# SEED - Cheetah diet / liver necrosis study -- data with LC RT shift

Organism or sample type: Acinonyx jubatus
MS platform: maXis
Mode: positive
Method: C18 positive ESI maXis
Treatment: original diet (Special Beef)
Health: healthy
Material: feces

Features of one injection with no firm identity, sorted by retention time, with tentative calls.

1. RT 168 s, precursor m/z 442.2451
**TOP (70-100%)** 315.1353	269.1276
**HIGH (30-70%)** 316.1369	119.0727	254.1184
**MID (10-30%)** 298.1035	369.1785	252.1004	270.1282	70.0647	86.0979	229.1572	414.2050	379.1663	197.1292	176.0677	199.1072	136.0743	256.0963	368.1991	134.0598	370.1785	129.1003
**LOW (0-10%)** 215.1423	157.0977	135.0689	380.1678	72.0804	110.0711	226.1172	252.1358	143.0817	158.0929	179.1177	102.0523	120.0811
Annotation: Small ions: 120.0811 C8H10N+, 72.0804 C4H10N+, 70.0647 C4H8N+. No formula scored well. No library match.

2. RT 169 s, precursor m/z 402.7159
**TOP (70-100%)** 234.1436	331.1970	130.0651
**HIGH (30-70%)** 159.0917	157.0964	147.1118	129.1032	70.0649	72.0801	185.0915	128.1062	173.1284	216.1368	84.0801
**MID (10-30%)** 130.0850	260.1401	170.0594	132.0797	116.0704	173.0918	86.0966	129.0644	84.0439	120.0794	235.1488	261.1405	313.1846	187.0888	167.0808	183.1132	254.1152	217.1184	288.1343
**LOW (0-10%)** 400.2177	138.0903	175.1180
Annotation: Small ions: 147.1118 C6H15N2O2+, 132.0797 C9H10N+, 130.0651 C9H8N+, 116.0704 C5H10NO2+, 86.0966 C5H12N+, 84.0801 C5H10N+, 84.0439 C4H6NO+, 72.0801 C4H10N+, 70.0649 C4H8N+. No formula scored well. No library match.

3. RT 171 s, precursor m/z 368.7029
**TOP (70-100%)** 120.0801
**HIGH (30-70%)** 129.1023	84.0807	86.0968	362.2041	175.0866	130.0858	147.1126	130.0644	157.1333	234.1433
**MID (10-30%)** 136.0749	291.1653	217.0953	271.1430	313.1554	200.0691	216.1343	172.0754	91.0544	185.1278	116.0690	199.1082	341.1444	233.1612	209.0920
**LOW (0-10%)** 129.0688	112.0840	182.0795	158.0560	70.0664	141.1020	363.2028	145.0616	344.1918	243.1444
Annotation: Small ions: 157.1333 C8H17N2O+, 141.1020 C7H13N2O+, 130.0644 C9H8N+, 129.1023 C6H13N2O+, 129.0688 C10H9+, 120.0801 C8H10N+, 91.0544 C7H7+, 86.0968 C5H12N+, 84.0807 C5H10N+. No formula scored well. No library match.
